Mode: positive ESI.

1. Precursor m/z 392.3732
Medium (4-15%)	59.050 [C3H7O+], 69.070 [C5H9+], 85.102 [C6H13+], 95.086 [C7H11+], 97.065 [C6H9O+], 109.101 [C8H13+]
Strong (15-50%)	57.071 [C4H9+], 71.086 [C5H11+], 133.086, 150.027, 151.096 [C6H15O4+], 195.123
Very strong (above 50% of base peak)	89.060, 149.023
Best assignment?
Likely formula C22H46O4 ([M+NH4]+, ion C22H50NO4+). Confidence 0.92. Observed at 7.2 min.
Structure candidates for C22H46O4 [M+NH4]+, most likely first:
- 2-[2-(2-hexadecoxyethoxy)ethoxy]ethanol, CCCCCCCCCCCCCCCCOCCOCCOCCO, p=0.31
- 2-[2-[2-(2-hexyldecoxy)ethoxy]ethoxy]ethanol, CCCCCCCCC(CCCCCC)COCCOCCOCCO, p=0.04
- CC(C)CCCCCCCCCCCCCOCCOCCOCCO (in silico), p=0.03
- none of these, p=0.62

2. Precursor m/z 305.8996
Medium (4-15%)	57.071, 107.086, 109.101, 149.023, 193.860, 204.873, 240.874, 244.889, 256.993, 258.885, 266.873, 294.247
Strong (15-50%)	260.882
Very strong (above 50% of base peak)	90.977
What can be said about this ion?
Likely inorganic or metal-containing ion. Confidence 0.80. Observed at 7.3 min.

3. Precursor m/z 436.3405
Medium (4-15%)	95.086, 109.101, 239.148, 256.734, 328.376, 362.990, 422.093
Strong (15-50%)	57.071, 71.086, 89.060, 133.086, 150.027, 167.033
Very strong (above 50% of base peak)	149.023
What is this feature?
Low-mass fragments fit 133.086 C6H13O3+, 109.101 C8H13+, 95.086 C7H11+, 89.060 C4H9O2+. Often a marker: 133.086 (polyethylene glycol unit), 89.060 (polyethylene glycol unit); isomers are possible. No confident formula. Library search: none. Observed at 7.4 min.

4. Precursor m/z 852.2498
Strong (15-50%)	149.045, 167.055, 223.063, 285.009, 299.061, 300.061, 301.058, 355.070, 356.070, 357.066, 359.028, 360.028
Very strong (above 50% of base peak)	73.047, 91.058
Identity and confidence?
Likely siloxane background ion. Confidence 0.95. Observed at 8.1 min.

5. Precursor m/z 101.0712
Weak (below 4%)	60.064, 60.081, 61.040, 79.018, 88.024
Medium (4-15%)	56.966, 60.045 [C2H6NO+], 101.071 [C4H9N2O+ precursor]
Very strong (above 50% of base peak)	59.061 [C2H7N2+]
What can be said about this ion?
Likely formula C4H8N2O ([M+H]+, ion C4H9N2O+). Confidence 0.79. Observed at 8.4 min.
Structure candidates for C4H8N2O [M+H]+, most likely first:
- N-(1-aminoethenyl)acetamide, C=C(N)NC(C)=O, p=0.19
- N-(methyliminomethyl)acetamide, CN=CNC(C)=O, p=0.07
- none of these, p=0.74

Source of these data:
MS platform: Q Exactive
Sample metadata: run type: blank
Title: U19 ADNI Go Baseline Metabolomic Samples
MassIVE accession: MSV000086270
